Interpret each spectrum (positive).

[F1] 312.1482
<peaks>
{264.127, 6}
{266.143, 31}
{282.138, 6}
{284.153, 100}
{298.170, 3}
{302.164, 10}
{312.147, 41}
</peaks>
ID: Probably not a sample metabolite as such: calcium adduct ion, CaC14H26NO4+. It comes off at 713 s. Collision energy 32.

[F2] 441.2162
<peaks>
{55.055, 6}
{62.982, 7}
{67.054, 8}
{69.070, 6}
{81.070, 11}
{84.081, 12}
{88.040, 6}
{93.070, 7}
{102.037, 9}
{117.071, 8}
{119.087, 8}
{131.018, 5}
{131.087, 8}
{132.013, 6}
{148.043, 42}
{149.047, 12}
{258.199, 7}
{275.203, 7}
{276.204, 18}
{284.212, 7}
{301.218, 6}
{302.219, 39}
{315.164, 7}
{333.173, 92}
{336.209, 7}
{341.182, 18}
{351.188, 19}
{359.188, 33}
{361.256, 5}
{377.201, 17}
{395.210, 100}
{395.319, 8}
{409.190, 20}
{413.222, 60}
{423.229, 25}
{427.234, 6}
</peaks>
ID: Neutral losses: CO to 413.222, CH2O2 to 395.210. Fragments with one fitting formula: 93.070 C7H9+, 88.040 C3H6NO2+, 84.081 C5H10N+, 81.070 C6H9+, 69.070 C5H9+, 67.054 C5H7+. Formula candidates: C20H33N4O5S+ 0.10. The spectrum may be mixed. It comes off at 714 s. Collision energy 32.

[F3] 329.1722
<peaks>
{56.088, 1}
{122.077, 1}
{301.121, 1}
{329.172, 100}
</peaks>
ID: Best ion formula, uncertain: C18H26NaO4+. A better scan would help confirm this. It comes off at 714 s. Collision energy 32.

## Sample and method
Species: Homo sapiens
MS platform: Thermo Q Exactive HF-X Orbitrap
Sample metadata: clinical group: low semen quality; material: seminal plasma; birth outcome: Live birth; chromatography: Reversed phase; Acquity UPLC HSS T3 C18 (100 x 2.1mm, 1.8um); seminal quality: LSQ
Title: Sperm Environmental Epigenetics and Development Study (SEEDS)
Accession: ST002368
